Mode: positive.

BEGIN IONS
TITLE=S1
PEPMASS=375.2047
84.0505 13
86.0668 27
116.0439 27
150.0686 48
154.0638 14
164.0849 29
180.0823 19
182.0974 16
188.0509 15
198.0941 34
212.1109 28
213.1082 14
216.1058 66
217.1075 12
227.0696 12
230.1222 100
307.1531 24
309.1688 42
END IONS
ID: Unassigned. RT = 58 s

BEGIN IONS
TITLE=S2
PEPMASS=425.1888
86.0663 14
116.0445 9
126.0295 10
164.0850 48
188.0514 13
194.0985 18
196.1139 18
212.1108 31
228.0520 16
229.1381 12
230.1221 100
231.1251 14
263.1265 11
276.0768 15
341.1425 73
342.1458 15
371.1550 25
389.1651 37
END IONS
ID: Mass differences fit 2 H2O to 389.1651, 3 H2O to 371.1550. RT = 59 s

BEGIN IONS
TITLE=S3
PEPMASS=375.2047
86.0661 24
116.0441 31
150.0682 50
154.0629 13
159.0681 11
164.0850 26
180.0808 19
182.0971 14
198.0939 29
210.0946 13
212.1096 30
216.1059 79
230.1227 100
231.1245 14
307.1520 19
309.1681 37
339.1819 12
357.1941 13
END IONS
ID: Mass differences fit H2O to 357.1941, 2 H2O to 339.1819. RT = 60 s

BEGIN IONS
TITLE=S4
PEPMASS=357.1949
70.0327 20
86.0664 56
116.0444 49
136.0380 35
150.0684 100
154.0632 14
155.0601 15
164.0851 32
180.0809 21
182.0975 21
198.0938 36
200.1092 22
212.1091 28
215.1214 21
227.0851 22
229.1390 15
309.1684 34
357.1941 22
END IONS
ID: No annotation. RT = 62 s

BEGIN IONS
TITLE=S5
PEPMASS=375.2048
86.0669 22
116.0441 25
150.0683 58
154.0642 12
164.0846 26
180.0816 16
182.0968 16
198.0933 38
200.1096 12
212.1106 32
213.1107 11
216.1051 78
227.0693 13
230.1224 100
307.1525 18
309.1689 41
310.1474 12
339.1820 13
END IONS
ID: Mass differences fit 2 H2O to 339.1820. RT = 63 s

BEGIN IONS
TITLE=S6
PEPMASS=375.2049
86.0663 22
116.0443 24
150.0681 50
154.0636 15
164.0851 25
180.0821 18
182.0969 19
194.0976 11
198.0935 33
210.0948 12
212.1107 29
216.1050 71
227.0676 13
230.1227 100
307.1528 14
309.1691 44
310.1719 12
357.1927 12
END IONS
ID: Mass differences fit H2O to 357.1927. RT = 64 s

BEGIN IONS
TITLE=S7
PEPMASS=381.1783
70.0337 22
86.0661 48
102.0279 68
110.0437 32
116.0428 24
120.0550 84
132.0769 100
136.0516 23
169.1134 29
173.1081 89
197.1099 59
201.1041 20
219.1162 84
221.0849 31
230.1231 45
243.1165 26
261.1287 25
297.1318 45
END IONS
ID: Low-mass fragments fit 120.0550 C6H6N3+. RT = 68 s

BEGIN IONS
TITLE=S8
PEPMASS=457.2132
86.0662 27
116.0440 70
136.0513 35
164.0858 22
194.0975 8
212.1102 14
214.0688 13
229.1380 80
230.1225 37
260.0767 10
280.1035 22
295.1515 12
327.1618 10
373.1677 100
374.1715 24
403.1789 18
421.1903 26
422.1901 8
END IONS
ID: Mass differences fit 2 H2O to 421.1903, 3 H2O to 403.1789. RT = 73 s

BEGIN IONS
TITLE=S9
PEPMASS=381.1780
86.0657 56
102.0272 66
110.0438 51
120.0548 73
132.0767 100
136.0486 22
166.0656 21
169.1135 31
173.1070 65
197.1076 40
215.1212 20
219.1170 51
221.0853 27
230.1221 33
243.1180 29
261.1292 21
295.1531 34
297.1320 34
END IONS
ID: Low-mass fragments fit 173.1070 C11H13N2+, 120.0548 C6H6N3+. RT = 73 s

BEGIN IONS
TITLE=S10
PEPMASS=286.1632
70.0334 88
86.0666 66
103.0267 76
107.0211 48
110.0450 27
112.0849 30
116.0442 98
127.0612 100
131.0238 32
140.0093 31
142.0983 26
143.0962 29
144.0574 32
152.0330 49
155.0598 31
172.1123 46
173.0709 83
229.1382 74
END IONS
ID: Low-mass fragments fit 172.1123 C12H14N+. RT = 77 s

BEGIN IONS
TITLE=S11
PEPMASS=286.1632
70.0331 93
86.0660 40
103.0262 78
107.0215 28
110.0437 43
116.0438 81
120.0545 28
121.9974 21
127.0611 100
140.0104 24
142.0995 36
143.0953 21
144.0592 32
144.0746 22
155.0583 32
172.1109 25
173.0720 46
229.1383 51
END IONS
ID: No annotation. RT = 79 s

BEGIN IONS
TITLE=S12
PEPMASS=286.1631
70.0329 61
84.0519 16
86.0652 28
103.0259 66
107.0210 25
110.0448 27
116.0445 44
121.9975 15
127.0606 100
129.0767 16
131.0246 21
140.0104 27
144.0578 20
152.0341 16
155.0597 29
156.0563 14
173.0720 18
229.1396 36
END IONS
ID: No annotation. RT = 81 s

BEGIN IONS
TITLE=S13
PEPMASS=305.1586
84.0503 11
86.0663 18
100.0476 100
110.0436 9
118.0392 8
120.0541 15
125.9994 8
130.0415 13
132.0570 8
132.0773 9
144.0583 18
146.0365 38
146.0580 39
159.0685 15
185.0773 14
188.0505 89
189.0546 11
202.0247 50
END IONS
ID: Low-mass fragments fit 118.0392 C6H4N3+. RT = 81 s

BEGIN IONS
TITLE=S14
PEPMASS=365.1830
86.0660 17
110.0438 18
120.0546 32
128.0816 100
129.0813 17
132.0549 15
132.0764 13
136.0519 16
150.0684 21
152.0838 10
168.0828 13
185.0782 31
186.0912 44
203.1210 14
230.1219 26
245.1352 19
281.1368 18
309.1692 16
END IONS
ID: Low-mass fragments fit 132.0549 C7H6N3+, 128.0816 C5H10N3O+. RT = 87 s

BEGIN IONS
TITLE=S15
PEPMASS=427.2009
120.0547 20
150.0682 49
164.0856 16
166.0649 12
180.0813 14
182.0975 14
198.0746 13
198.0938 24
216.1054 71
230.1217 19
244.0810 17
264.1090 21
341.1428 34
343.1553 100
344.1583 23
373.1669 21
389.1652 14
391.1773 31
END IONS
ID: Mass differences fit 2 H2O to 391.1773, 3 H2O to 373.1669. RT = 89 s

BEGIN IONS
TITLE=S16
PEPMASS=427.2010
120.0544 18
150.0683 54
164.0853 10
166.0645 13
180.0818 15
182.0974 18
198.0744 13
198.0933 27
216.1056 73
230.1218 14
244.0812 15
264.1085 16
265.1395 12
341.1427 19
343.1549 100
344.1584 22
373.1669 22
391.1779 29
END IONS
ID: Mass differences fit 2 H2O to 391.1779, 3 H2O to 373.1669. RT = 91 s

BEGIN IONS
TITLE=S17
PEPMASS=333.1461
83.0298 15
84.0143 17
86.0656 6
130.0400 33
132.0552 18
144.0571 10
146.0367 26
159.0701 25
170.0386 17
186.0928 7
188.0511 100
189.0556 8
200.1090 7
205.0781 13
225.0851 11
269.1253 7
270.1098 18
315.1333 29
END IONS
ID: Low-mass fragments fit 132.0552 C7H6N3+. RT = 96 s

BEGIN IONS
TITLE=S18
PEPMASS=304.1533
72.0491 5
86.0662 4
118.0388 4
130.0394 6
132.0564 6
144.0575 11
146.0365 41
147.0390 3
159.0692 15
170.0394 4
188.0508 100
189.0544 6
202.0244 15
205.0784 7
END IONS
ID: Low-mass fragments fit 130.0394 C7H4N3+. Candidate ion formulas, none certain: C15H21F3NO2+ (score 0.12, explains 58%). RT = 96 s

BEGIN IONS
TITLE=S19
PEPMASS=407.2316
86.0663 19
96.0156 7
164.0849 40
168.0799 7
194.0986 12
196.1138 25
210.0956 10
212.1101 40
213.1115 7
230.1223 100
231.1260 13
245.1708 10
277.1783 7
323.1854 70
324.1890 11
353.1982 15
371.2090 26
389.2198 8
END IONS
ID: Mass differences fit 2 H2O to 371.2090, 3 H2O to 353.1982. RT = 97 s

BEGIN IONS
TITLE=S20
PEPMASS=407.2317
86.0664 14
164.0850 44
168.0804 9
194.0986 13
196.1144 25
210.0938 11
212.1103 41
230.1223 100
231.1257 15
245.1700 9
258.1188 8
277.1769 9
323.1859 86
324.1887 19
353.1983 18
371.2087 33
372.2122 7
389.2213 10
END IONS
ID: Mass differences fit 2 H2O to 371.2087, 3 H2O to 353.1983. RT = 101 s

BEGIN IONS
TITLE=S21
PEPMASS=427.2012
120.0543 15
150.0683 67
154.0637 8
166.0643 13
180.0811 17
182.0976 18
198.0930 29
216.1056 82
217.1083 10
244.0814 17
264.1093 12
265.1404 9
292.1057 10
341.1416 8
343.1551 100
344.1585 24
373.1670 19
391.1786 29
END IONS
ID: Mass differences fit 2 H2O to 391.1786, 3 H2O to 373.1670. RT = 102 s

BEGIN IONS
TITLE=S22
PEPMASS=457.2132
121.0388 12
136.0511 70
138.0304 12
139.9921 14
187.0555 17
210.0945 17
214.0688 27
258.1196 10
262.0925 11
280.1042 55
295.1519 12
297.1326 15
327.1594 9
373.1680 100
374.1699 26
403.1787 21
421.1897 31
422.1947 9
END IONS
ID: Mass differences fit 2 H2O to 421.1897, 3 H2O to 403.1787. RT = 103 s

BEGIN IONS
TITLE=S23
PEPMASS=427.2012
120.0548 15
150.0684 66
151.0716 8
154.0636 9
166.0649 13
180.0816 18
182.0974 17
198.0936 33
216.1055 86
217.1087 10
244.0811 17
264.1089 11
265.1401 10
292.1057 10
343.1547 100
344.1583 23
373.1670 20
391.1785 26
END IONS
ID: Mass differences fit 2 H2O to 391.1785, 3 H2O to 373.1670. Low-mass fragments fit 120.0548 C6H6N3+. RT = 104 s

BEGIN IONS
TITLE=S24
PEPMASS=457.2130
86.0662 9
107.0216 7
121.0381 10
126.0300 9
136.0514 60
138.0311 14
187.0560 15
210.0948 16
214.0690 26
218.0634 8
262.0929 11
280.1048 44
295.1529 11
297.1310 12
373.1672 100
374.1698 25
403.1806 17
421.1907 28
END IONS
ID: Mass differences fit 2 H2O to 421.1907, 3 H2O to 403.1806. RT = 106 s

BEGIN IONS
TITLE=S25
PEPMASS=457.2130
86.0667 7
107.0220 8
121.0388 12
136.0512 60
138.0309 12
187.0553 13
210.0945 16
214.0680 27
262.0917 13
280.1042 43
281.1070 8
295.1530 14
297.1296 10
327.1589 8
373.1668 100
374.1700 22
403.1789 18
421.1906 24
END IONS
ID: Mass differences fit 2 H2O to 421.1906, 3 H2O to 403.1789. Candidate ion formulas, none certain: C20H33N4O6S+ (score 0.19, explains 94%). RT = 109 s

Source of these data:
Source: Coprinellus micaceus
Mass spectrometer: impact HD
This injection: setting: wild collected, mushroom festival, rural; material: mushroom fruiting body tissue; extract: methanol
Project: Mount Pisgah Mushrooms 2019 Samples
Tags: Mushrooms, Mount Pisgah
